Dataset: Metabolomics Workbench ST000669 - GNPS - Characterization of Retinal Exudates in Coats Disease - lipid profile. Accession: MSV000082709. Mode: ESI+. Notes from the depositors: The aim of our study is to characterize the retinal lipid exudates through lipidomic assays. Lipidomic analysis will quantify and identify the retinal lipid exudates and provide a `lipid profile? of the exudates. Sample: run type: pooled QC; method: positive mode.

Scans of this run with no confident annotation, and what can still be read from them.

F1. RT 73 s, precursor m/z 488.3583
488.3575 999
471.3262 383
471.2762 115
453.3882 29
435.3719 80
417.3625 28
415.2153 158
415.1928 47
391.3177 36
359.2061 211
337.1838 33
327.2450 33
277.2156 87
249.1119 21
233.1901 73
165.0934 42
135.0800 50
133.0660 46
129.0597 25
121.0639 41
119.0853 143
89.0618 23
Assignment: Composition C26H50NO7+; not identified further. This scan alone may not settle the call.

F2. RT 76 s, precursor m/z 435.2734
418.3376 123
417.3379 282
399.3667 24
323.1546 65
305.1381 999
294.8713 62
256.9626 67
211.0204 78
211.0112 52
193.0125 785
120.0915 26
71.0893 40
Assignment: Candidate ion formulas, none certain: C25H39O6+, score 0.21. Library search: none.

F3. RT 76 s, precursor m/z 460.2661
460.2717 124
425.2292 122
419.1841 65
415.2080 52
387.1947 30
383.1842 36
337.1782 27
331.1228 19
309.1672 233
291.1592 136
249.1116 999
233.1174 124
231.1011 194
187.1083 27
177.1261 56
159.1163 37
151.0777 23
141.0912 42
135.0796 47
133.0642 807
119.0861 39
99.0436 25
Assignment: Ion C26H38NO6+, likely [M+NH4]+ of C26H34O6; structure open. Estimated probability 0.82.
Peak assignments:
460.2717 C26H38NO6+ (precursor)
425.2292 C26H33O5+
309.1672 C17H25O5+
291.1592 C17H23O4+
249.1116 C14H17O4+
233.1174 C14H17O3+
231.1011 C14H15O3+
177.1261 C12H17O+
141.0912 C8H13O2+
135.0796 C9H11O+
133.0642 C9H9O+
